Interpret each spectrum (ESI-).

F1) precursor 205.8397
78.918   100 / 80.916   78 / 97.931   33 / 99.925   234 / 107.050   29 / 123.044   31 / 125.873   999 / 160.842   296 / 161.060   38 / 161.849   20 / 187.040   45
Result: Likely inorganic or metal-containing ion. Collision energy 30.

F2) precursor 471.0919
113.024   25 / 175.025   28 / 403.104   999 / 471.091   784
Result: Ion C18H22F3O9S-, likely [M+CF3COO]- of C16H22O7S; structure open. Another ion of the same compound would help confirm this. Collision energy 10.

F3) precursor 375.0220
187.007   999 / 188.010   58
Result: Ion formula C14H15O8S2-; adduct and structure open. A better scan would help confirm this. Collision energy 10.
Peak formulas, by exact mass: 187.007 = C7H7O4S-

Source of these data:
Study organism: Homo sapiens
Study: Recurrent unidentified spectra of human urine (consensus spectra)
